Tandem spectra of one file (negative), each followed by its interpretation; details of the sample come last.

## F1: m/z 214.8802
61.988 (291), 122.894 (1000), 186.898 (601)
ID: Likely inorganic or metal-containing ion. It comes off at 353 s. CE 57.

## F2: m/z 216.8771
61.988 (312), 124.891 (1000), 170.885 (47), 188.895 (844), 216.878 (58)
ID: Likely inorganic or metal-containing ion. It comes off at 355 s. CE 57.

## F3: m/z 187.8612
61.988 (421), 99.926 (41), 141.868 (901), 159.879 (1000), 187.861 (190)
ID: Likely inorganic or metal-containing ion. It comes off at 356 s. CE 57.

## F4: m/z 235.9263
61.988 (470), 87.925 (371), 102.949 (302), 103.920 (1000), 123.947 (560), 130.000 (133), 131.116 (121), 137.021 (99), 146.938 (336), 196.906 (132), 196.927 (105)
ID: Likely inorganic or metal-containing ion. It comes off at 355 s. CE 57.

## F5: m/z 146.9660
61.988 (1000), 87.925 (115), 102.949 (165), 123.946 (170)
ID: Likely inorganic or metal-containing ion. This scan alone may not settle the call. It comes off at 354 s. CE 57.

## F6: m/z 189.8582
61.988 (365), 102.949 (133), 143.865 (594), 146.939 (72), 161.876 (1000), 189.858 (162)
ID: Likely inorganic or metal-containing ion. It comes off at 357 s. CE 57.

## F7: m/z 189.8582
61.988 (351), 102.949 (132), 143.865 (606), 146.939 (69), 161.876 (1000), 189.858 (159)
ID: Likely inorganic or metal-containing ion. It comes off at 352 s. CE 57.

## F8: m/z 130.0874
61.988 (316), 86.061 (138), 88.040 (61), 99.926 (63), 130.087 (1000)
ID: The ion is C6H12NO2-. It comes off at 355 s. CE 57.

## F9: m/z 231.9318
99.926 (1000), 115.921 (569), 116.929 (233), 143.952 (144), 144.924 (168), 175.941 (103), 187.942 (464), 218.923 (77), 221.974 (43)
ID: Likely inorganic or metal-containing ion. It comes off at 355 s. CE 57.

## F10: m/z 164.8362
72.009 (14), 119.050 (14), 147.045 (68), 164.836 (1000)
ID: Likely inorganic or metal-containing ion. This scan alone may not settle the call. It comes off at 357 s. CE 57.

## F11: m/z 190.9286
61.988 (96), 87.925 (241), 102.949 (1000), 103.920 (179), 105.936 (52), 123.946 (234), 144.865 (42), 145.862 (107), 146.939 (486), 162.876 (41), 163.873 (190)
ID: Likely inorganic or metal-containing ion. It comes off at 355 s. CE 57.

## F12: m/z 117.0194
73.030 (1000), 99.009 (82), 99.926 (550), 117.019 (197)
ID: Likely Succinic acid, O=C(O)CCC(=O)O (C4H6O4, [M-H]-). It comes off at 354 s. CE 57.
Peak formulas, by exact mass: 117.019: precursor | 99.009: C4H3O3- loss of H2O | 73.030: C3H5O2- loss of CO2
Ranked candidates for C4H6O4 [M-H]-: Succinic acid, O=C(O)CCC(=O)O: 75% | other: 25%

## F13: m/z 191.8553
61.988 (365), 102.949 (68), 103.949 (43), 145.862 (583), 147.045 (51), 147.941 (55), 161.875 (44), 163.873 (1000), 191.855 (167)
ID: Likely inorganic or metal-containing ion. It comes off at 352 s. CE 57.

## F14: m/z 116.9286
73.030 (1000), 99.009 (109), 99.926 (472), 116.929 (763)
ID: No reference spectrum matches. No confident formula. The spectrum may be mixed. It comes off at 357 s. CE 57.

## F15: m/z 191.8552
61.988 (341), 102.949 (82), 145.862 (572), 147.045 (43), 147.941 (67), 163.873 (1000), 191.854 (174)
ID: Likely inorganic or metal-containing ion. It comes off at 357 s. CE 57.

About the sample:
Organism listed for the study: Eggerthella lenta
Instrument: Thermo Q Exactive HF hybrid Orbitrap
Run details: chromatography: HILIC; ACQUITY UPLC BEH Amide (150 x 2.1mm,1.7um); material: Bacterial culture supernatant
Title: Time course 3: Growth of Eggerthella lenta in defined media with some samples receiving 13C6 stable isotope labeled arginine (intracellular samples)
